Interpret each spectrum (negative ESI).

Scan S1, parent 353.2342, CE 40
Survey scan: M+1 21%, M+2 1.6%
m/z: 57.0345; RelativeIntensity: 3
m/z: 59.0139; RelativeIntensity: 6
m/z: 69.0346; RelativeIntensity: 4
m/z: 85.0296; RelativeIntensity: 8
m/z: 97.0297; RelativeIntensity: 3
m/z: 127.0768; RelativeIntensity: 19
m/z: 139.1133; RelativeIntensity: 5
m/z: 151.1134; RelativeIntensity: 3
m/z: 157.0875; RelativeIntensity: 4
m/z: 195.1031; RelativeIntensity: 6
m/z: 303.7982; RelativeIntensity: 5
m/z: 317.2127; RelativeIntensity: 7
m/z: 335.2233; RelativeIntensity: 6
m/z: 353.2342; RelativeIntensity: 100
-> A weak lead: FA 20:3;O3, C20H34O5, [M-H]-. RT 7.7 min.
Peaks: 57.0345 C3H5O-; 59.0139 C2H3O2-; 69.0346 C4H5O-; 85.0296 C4H5O2-; 97.0297 C5H5O2-; 127.0768 C7H11O2-; 139.1133 C9H15O-; 151.1134 C10H15O-; 157.0875 C8H13O3-; 195.1031 C11H15O3-; 317.2127 C20H29O3- loss of 2 H2O; 335.2233 C20H31O4- loss of H2O; 353.2342 precursor

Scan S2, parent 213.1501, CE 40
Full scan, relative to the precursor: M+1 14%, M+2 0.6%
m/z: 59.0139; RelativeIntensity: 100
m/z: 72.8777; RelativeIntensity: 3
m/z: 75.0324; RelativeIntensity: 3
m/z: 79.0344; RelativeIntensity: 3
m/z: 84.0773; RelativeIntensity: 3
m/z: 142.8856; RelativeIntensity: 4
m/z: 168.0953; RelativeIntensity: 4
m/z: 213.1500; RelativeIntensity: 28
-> Likely formula C12H22O3 ([M-H]-, ion C12H21O3-). RT 7.8 min.
Peaks: 59.0139 C2H3O2-; 213.1500 precursor

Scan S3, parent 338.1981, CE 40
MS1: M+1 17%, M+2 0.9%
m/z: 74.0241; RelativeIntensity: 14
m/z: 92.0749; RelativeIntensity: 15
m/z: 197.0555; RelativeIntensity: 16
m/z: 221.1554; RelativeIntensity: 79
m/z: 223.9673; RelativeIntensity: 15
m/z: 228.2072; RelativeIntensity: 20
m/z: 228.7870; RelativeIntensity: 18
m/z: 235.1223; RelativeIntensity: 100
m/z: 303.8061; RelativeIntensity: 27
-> Ranked ion formulas (unconfirmed): C18H28NO5-, score 0.71. Top candidate: [M-H]- of C18H29NO5. Assuming C18H28NO5-: fragment formulas: 221.1554 C14H21O2-, 74.0241 C2H4NO2-. RT 7.8 min.

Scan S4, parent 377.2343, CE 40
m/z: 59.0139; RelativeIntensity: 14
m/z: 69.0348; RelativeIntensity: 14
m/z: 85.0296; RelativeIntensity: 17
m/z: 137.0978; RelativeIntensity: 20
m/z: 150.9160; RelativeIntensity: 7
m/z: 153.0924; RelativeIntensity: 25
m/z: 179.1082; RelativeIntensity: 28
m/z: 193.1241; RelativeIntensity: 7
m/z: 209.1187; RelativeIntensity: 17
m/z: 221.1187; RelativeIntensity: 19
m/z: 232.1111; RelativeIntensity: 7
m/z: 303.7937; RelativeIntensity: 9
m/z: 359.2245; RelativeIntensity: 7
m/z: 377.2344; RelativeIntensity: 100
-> A weak lead: FA 22:5;O3, C22H34O5, [M-H]-. The spectrum may be mixed. RT 7.8 min.
Peaks: 59.0139 C2H3O2-; 69.0348 C4H5O-; 85.0296 C4H5O2-; 137.0978 C9H13O-; 153.0924 C9H13O2-; 179.1082 C11H15O2-; 193.1241 C12H17O2-; 209.1187 C12H17O3-; 221.1187 C13H17O3-; 232.1111 C14H16O3-•; 359.2245 C22H31O4- loss of H2O; 377.2344 precursor

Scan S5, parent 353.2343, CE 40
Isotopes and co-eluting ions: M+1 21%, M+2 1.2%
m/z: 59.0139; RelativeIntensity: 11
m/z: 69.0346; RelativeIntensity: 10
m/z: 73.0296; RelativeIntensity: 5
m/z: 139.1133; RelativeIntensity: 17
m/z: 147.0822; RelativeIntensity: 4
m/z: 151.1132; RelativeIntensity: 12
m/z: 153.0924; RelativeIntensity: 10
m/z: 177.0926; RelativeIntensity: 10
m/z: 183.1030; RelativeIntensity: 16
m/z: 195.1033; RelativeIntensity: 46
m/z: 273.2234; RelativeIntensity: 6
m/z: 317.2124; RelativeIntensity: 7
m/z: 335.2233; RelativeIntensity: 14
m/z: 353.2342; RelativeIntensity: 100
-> A weak lead: FA 20:3;O3, C20H34O5, [M-H]-. RT 7.9 min.
Peaks: 59.0139 C2H3O2-; 69.0346 C4H5O-; 73.0296 C3H5O2-; 139.1133 C9H15O-; 147.0822 C10H11O-; 151.1132 C10H15O-; 153.0924 C9H13O2-; 177.0926 C11H13O2-; 183.1030 C10H15O3-; 195.1033 C11H15O3-; 273.2234 C19H29O- loss of CH4O4; 317.2124 C20H29O3- loss of 2 H2O; 335.2233 C20H31O4- loss of H2O; 353.2342 precursor

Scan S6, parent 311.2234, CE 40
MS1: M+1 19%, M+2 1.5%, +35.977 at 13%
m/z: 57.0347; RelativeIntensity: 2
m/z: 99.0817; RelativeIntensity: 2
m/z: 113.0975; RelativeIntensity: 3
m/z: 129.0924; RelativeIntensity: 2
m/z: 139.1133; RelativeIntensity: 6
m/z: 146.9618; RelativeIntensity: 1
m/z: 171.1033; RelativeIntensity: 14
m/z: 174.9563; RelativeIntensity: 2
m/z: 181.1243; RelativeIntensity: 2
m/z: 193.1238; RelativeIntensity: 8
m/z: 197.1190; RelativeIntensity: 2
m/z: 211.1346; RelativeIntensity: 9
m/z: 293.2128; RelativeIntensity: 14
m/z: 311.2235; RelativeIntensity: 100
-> Likely formula C18H32O4 ([M-H]-, ion C18H31O4-). RT 8.0 min.
Peaks: 57.0347 C3H5O-; 99.0817 C6H11O-; 113.0975 C7H13O-; 129.0924 C7H13O2-; 139.1133 C9H15O-; 171.1033 C9H15O3-; 181.1243 C11H17O2-; 193.1238 C12H17O2-; 197.1190 C11H17O3-; 211.1346 C12H19O3-; 293.2128 C18H29O3- loss of H2O; 311.2235 precursor

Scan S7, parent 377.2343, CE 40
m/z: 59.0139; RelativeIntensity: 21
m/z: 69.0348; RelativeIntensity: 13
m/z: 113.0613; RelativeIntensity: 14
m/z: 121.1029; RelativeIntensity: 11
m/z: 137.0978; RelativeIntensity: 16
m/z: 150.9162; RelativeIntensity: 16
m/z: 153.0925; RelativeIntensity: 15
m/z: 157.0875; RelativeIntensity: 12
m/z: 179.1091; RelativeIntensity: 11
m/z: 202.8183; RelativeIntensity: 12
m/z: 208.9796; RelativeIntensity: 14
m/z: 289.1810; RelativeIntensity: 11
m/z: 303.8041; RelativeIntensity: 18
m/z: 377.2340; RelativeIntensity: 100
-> Tentative composition C22H33O5-. The spectrum may be mixed. RT 8.0 min.
Peaks: 59.0139 C2H3O2-; 69.0348 C4H5O-; 113.0613 C6H9O2-; 121.1029 C9H13-; 137.0978 C9H13O-; 153.0925 C9H13O2-; 157.0875 C8H13O3-; 179.1091 C11H15O2-; 289.1810 C18H25O3- loss of C4H8O2; 377.2340 precursor

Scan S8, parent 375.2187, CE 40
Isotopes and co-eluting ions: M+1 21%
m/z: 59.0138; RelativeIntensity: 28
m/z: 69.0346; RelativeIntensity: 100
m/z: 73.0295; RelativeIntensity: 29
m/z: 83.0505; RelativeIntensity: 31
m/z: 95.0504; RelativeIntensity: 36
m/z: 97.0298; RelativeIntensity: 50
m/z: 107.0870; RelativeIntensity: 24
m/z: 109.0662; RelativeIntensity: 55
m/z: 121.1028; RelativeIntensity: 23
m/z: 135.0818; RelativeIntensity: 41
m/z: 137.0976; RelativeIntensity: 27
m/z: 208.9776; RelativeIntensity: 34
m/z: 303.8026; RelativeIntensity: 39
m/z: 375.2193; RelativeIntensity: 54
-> Tentative composition C22H31O5-. RT 8.1 min.
Peaks: 59.0138 C2H3O2-; 69.0346 C4H5O-; 73.0295 C3H5O2-; 83.0505 C5H7O-; 95.0504 C6H7O-; 97.0298 C5H5O2-; 107.0870 C8H11-; 109.0662 C7H9O-; 121.1028 C9H13-; 135.0818 C9H11O-; 137.0976 C9H13O-; 375.2193 precursor

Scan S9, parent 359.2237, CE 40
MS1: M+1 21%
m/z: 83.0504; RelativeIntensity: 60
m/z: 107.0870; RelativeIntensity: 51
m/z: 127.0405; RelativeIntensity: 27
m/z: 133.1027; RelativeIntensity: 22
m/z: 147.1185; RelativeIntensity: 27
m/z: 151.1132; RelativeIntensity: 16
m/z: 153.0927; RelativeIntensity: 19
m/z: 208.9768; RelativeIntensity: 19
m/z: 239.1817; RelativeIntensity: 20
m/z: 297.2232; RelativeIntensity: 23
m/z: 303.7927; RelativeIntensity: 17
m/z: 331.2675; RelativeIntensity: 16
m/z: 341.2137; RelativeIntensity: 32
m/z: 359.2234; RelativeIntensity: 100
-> Likely formula C22H32O4 ([M-H]-, ion C22H31O4-). RT 8.1 min.
Peaks: 83.0504 C5H7O-; 107.0870 C8H11-; 127.0405 C6H7O3-; 133.1027 C10H13-; 147.1185 C11H15-; 151.1132 C10H15O-; 153.0927 C9H13O2-; 239.1817 C18H23-; 297.2232 C21H29O- loss of CH2O3; 341.2137 C22H29O3- loss of H2O; 359.2234 precursor

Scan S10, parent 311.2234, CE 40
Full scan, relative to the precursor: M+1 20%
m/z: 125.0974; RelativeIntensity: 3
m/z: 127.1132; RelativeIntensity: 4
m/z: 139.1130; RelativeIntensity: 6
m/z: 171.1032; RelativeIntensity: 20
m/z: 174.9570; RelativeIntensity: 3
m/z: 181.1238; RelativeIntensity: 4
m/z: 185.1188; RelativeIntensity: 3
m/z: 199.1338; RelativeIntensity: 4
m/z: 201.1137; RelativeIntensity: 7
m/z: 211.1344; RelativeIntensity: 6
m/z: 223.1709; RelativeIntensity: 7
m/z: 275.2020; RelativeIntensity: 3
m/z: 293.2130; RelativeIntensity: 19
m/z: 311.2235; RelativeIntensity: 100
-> Likely formula C18H32O4 ([M-H]-, ion C18H31O4-). RT 8.1 min.
Chance of each structure for C18H32O4 [M-H]-: CCCCCC1OC1CC1OC1CCCCCCCC(=O)O: 0.18; other: 0.82
Peaks: 125.0974 C8H13O-; 127.1132 C8H15O-; 139.1130 C9H15O-; 171.1032 C9H15O3-; 181.1238 C11H17O2-; 185.1188 C10H17O3-; 199.1338 C11H19O3-; 201.1137 C10H17O4-; 211.1344 C12H19O3-; 223.1709 C14H23O2- loss of C4H8O2; 275.2020 C18H27O2- loss of 2 H2O; 293.2130 C18H29O3- loss of H2O; 311.2235 precursor

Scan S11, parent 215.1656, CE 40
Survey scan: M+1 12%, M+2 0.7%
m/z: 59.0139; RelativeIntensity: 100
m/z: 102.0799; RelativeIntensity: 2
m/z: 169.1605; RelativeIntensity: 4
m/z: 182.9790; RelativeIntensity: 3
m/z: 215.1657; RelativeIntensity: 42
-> [M-H]- of C12H24O3; a weak lead is 3-hydroxylauric acid, CCCCCCCCCC(O)CC(=O)O or something close to it. RT 8.3 min.
Chance of each structure for C12H24O3 [M-H]-: 3-hydroxylauric acid, CCCCCCCCCC(O)CC(=O)O: 0.60; other: 0.40
Peaks: 59.0139 C2H3O2-; 215.1657 precursor

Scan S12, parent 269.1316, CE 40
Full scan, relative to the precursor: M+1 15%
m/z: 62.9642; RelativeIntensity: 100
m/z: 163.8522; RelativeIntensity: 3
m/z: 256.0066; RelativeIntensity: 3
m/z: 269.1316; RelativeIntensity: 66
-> Tentative composition C14H22O3P-. RT 8.3 min.

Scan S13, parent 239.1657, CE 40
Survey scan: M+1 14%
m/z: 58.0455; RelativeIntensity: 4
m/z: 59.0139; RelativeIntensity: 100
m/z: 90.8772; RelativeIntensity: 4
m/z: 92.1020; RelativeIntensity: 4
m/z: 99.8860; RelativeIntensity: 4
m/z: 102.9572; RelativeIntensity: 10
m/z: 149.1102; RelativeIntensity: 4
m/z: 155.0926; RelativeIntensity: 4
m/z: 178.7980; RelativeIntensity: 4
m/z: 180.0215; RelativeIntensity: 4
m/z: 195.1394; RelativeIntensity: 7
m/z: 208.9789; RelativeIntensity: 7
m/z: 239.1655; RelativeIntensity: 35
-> A weak lead: FA 14:2;O, C14H24O3, [M-H]-. This scan alone may not settle the call. RT 8.3 min.
Peaks: 59.0139 C2H3O2-; 195.1394 C12H19O2- loss of C2H4O; 239.1655 precursor

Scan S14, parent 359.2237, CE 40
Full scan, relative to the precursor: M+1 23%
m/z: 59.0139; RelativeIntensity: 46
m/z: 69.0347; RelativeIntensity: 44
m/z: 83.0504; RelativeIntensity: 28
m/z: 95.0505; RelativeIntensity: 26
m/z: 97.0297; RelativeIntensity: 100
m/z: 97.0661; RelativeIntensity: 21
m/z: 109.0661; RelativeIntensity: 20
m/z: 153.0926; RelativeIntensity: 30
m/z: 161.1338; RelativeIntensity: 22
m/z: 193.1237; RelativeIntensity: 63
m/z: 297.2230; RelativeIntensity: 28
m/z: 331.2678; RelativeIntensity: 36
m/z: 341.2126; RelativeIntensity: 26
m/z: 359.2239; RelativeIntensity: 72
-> A weak lead: FA 22:6;O2, C22H32O4, [M-H]-. RT 8.4 min.
Peaks: 59.0139 C2H3O2-; 69.0347 C4H5O-; 83.0504 C5H7O-; 95.0505 C6H7O-; 97.0297 C5H5O2-; 97.0661 C6H9O-; 109.0661 C7H9O-; 153.0926 C9H13O2-; 161.1338 C12H17-; 193.1237 C12H17O2-; 297.2230 C21H29O- loss of CH2O3; 341.2126 C22H29O3- loss of H2O; 359.2239 precursor

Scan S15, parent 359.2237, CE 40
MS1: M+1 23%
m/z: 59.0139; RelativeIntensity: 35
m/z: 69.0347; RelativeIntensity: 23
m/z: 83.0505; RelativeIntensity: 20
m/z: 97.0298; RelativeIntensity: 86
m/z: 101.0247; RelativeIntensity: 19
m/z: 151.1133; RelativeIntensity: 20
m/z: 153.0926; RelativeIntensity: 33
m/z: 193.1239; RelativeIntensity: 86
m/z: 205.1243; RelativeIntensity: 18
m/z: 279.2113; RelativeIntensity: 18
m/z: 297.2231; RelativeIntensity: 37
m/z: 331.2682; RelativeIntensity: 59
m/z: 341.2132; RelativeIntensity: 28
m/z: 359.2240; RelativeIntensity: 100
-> A weak lead: FA 22:6;O2, C22H32O4, [M-H]-. RT 8.5 min.
Peaks: 59.0139 C2H3O2-; 69.0347 C4H5O-; 83.0505 C5H7O-; 97.0298 C5H5O2-; 101.0247 C4H5O3-; 151.1133 C10H15O-; 153.0926 C9H13O2-; 193.1239 C12H17O2-; 205.1243 C13H17O2-; 297.2231 C21H29O- loss of CH2O3; 341.2132 C22H29O3- loss of H2O; 359.2240 precursor

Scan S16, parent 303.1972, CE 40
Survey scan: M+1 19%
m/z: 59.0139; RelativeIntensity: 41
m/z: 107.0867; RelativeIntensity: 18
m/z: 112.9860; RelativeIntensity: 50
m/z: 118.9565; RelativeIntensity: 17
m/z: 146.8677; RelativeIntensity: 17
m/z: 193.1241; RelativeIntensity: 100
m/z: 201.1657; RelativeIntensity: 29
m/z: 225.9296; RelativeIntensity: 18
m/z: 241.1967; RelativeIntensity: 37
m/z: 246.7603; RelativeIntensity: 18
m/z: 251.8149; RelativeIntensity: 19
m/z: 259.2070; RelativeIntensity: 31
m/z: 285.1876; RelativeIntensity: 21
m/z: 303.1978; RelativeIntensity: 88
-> A weak lead: FA 19:5;O, C19H28O3, [M-H]-. This scan alone may not settle the call. RT 8.5 min.
Peaks: 59.0139 C2H3O2-; 107.0867 C8H11-; 193.1241 C12H17O2-; 201.1657 C15H21-; 241.1967 C18H25- loss of CH2O3; 259.2070 C18H27O- loss of CO2; 285.1876 C19H25O2- loss of H2O; 303.1978 precursor

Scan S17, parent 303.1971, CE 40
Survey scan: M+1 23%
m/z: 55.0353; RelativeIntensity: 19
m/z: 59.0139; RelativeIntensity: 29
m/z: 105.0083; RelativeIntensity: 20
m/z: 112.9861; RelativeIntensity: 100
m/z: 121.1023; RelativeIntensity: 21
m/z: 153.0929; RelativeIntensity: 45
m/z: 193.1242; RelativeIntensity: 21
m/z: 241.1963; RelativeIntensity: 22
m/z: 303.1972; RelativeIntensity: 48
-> Tentative composition C19H27O3-. RT 8.5 min.
Peaks: 59.0139 C2H3O2-; 121.1023 C9H13-; 153.0929 C9H13O2-; 193.1242 C12H17O2-; 241.1963 C18H25- loss of CH2O3; 303.1972 precursor

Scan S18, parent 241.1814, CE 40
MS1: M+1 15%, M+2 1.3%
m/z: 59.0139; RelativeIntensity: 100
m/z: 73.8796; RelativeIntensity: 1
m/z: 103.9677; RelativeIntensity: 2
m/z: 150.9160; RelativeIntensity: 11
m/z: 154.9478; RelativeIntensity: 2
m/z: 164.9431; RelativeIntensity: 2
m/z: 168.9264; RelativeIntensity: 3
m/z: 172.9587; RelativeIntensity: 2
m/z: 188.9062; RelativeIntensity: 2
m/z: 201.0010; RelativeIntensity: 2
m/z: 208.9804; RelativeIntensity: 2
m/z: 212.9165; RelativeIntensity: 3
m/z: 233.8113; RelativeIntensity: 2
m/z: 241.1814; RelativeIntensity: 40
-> Ranked ion formulas (unconfirmed): C14H25O3-, score 0.55. Top candidate: [M-H]- of C14H26O3. RT 8.5 min.

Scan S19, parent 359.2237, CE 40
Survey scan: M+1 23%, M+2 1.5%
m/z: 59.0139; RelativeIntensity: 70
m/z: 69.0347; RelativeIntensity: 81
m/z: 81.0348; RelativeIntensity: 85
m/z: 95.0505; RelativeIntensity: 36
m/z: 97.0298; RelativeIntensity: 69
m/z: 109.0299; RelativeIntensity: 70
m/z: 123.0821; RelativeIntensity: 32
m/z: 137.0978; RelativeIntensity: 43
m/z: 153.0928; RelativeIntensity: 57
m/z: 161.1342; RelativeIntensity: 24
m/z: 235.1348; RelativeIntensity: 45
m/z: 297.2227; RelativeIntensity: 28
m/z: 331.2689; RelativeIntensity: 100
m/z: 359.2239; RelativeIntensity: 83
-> Ion formula C22H31O4-; adduct and structure open. RT 8.6 min.
Peaks: 59.0139 C2H3O2-; 69.0347 C4H5O-; 81.0348 C5H5O-; 95.0505 C6H7O-; 97.0298 C5H5O2-; 109.0299 C6H5O2-; 123.0821 C8H11O-; 137.0978 C9H13O-; 153.0928 C9H13O2-; 161.1342 C12H17-; 235.1348 C14H19O3-; 297.2227 C21H29O- loss of CH2O3; 359.2239 precursor

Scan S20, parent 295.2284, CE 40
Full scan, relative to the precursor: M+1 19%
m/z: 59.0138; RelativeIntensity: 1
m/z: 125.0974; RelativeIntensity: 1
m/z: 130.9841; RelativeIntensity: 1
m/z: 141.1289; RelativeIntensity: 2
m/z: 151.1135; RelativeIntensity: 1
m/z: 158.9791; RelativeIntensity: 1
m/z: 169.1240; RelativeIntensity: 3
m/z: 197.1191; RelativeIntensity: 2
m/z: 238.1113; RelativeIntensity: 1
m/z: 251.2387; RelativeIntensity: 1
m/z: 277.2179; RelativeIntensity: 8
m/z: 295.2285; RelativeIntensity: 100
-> Likely the lipid FA 18:2;O (C18H32O3, [M-H]-). RT 8.7 min.
Peaks: 59.0138 C2H3O2-; 125.0974 C8H13O-; 141.1289 C9H17O-; 151.1135 C10H15O-; 169.1240 C10H17O2-; 197.1191 C11H17O3- loss of C7H14; 251.2387 C17H31O- loss of CO2; 277.2179 C18H29O2- loss of H2O; 295.2285 precursor

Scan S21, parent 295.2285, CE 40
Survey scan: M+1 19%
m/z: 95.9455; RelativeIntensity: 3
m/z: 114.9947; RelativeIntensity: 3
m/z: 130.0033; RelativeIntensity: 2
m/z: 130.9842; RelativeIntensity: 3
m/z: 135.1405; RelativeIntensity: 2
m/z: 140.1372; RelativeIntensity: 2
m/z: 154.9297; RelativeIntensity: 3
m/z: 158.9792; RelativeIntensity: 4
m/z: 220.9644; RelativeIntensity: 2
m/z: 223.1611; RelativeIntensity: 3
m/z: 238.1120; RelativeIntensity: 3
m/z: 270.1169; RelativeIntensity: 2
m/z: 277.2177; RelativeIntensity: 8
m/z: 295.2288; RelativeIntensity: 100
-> Likely formula C18H32O3 ([M-H]-, ion C18H31O3-). RT 8.7 min.

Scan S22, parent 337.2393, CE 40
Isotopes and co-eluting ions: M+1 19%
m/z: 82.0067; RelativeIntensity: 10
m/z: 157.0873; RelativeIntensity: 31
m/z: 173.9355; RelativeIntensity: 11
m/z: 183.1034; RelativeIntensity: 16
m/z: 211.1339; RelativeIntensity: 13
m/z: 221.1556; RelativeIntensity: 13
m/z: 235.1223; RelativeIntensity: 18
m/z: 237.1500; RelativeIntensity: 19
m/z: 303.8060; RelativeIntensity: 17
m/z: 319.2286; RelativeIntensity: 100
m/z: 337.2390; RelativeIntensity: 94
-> [M-H]- of C20H34O4; best candidate, uncertain: 11-Deoxy-PGE1, CCCCCC(O)C=CC1CCC(=O)C1CCCCCCC(=O)O. RT 8.7 min.
Chance of each structure for C20H34O4 [M-H]-: 11-Deoxy-PGE1, CCCCCC(O)C=CC1CCC(=O)C1CCCCCCC(=O)O: 0.60; other: 0.40
Peaks: 157.0873 C8H13O3-; 183.1034 C10H15O3-; 211.1339 C12H19O3-; 221.1556 C14H21O2-; 237.1500 C14H21O3-; 319.2286 C20H31O3- loss of H2O; 337.2390 precursor

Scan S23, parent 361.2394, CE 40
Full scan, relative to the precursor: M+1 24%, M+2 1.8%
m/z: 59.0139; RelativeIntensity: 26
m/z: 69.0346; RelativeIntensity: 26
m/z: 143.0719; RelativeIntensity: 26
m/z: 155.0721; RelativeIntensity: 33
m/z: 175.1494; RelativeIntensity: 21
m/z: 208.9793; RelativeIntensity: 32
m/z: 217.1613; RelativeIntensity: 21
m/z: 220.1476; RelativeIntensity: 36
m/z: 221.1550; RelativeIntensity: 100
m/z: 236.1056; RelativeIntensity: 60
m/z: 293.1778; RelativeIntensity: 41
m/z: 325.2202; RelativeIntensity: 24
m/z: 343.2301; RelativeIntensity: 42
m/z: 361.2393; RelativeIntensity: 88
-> Likely formula C22H34O4 ([M-H]-, ion C22H33O4-). RT 8.8 min.
Peaks: 59.0139 C2H3O2-; 69.0346 C4H5O-; 143.0719 C7H11O3-; 155.0721 C8H11O3-; 175.1494 C13H19-; 217.1613 C15H21O-; 220.1476 C14H20O2-•; 221.1550 C14H21O2-; 236.1056 C13H16O4-•; 361.2393 precursor

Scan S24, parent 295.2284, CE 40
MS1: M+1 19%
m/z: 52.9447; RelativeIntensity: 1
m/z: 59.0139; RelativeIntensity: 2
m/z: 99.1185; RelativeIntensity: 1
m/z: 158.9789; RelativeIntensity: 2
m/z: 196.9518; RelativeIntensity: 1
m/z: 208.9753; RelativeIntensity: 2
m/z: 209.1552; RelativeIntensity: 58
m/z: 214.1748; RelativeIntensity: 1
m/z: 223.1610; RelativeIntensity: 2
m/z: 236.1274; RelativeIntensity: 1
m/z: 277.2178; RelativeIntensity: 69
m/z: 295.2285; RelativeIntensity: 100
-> Likely formula C18H32O3 ([M-H]-, ion C18H31O3-). Likely class: Fatty Acyls. RT 8.8 min.
Peaks: 209.1552 C13H21O2- loss of C5H10O; 277.2178 C18H29O2- loss of H2O; 295.2285 precursor

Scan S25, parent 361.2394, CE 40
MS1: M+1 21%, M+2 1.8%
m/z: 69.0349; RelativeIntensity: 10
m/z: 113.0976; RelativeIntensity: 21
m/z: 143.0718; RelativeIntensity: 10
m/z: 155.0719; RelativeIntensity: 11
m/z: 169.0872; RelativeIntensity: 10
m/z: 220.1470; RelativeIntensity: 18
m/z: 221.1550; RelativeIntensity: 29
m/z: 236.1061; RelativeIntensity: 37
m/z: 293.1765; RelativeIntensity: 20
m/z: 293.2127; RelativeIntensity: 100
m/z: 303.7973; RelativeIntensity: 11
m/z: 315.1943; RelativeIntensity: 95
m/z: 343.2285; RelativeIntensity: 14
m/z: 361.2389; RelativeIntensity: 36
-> A weak lead: FA 22:5;O2, C22H34O4, [M-H]-. RT 8.9 min.
Peaks: 69.0349 C4H5O-; 113.0976 C7H13O-; 143.0718 C7H11O3-; 155.0719 C8H11O3-; 169.0872 C9H13O3-; 220.1470 C14H20O2-•; 221.1550 C14H21O2-; 236.1061 C13H16O4-•; 293.1765 C17H25O4- loss of C5H8; 293.2127 C18H29O3- loss of C4H4O; 343.2285 C22H31O3- loss of H2O; 361.2389 precursor

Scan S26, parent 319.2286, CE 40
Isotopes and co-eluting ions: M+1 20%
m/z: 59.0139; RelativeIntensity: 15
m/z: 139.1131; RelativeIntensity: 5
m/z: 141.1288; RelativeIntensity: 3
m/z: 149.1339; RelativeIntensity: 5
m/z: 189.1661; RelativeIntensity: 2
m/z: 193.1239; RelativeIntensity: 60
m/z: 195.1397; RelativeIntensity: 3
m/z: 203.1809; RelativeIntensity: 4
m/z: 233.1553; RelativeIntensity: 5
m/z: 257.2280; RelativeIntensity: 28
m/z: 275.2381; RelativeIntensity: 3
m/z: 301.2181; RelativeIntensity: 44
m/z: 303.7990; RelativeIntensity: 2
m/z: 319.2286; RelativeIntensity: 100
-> Likely formula C20H32O3 ([M-H]-, ion C20H31O3-). RT 8.9 min.
Peaks: 59.0139 C2H3O2-; 139.1131 C9H15O-; 141.1288 C9H17O-; 149.1339 C11H17-; 193.1239 C12H17O2-; 195.1397 C12H19O2-; 203.1809 C15H23-; 233.1553 C15H21O2- loss of C5H10O; 257.2280 C19H29- loss of CH2O3; 275.2381 C19H31O- loss of CO2; 301.2181 C20H29O2- loss of H2O; 319.2286 precursor

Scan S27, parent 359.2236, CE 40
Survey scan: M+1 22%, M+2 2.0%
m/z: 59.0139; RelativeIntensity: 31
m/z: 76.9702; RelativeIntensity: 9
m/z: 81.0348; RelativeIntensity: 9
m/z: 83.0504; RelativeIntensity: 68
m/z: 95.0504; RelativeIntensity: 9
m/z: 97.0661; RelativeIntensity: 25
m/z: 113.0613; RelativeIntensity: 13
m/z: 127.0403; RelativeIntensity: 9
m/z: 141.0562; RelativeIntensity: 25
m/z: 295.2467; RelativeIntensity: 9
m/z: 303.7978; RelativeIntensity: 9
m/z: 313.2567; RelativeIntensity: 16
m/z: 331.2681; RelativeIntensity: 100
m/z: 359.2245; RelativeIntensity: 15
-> Tentative composition C22H31O4-. RT 8.9 min.
Peaks: 59.0139 C2H3O2-; 81.0348 C5H5O-; 83.0504 C5H7O-; 95.0504 C6H7O-; 97.0661 C6H9O-; 113.0613 C6H9O2-; 127.0403 C6H7O3-; 141.0562 C7H9O3-; 359.2245 precursor

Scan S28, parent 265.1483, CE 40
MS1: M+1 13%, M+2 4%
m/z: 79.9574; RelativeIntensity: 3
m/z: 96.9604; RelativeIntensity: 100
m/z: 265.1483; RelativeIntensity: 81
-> Likely Dodecyl sulfate, CCCCCCCCCCCCOS(=O)(=O)O or a close isomer (C12H26O4S, [M-H]-). Likely class: Organic sulfuric acids and derivatives. RT 9.0 min.
Chance of each structure for C12H26O4S [M-H]-: Dodecyl sulfate, CCCCCCCCCCCCOS(=O)(=O)O: 0.71; other: 0.29
Peaks: 96.9604 HO4S-; 265.1483 precursor

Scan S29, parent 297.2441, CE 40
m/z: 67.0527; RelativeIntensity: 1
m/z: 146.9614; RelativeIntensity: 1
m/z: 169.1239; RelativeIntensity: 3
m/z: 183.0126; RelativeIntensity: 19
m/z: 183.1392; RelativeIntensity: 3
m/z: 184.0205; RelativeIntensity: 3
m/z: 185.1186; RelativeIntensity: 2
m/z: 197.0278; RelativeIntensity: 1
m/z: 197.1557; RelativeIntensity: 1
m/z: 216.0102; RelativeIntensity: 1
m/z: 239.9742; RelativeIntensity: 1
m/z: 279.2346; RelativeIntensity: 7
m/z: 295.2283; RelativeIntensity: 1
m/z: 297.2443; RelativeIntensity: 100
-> Ion formula C18H33O3-; adduct and structure open. The spectrum may be mixed. RT 9.1 min.

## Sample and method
Species: Homo sapiens
Mass spectrometer: Thermo Q Exactive HF-X Orbitrap
Material: monocytes (cultured cells)
Treatment: untreated control
Method: reversed phase C18, negative mode
Sample: sample source: Cultured cells
Project: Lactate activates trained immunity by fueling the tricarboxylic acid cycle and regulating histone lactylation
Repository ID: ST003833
